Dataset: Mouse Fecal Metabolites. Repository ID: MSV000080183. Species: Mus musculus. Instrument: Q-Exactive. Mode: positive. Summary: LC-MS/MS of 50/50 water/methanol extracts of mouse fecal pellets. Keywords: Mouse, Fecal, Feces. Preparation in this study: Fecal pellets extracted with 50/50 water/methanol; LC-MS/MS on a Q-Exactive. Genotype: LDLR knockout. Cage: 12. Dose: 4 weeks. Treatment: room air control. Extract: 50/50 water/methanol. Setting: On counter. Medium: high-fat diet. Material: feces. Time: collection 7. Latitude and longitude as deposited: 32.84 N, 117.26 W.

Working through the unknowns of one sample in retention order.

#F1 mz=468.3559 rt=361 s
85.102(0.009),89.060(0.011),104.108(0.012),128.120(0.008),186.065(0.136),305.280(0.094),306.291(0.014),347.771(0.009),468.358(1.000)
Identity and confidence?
Small ions: 104.108 C5H14NO+, 89.060 C4H9O2+, 85.102 C6H13+.

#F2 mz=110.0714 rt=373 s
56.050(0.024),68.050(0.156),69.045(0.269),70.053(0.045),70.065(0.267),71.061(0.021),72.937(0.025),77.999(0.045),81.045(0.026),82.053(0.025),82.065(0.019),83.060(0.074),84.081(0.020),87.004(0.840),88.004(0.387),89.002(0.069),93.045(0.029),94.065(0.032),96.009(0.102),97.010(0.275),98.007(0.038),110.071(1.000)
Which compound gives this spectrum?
Ion formula C5H8N3+; adduct and structure open. A better scan would help confirm this.

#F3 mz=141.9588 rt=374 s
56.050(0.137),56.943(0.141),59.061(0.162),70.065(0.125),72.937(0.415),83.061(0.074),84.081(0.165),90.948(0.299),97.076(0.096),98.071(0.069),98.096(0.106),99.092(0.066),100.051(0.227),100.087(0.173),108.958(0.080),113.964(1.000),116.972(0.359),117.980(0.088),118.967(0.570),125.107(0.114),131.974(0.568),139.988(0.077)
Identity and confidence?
Precursor loses CO to 113.964.

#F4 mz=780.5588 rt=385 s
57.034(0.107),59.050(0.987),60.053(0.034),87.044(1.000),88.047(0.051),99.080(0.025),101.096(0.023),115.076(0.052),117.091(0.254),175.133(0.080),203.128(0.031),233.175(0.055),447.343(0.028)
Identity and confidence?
Small ions: 87.044 C4H7O2+, 59.050 C3H7O+, 57.034 C3H5O+.
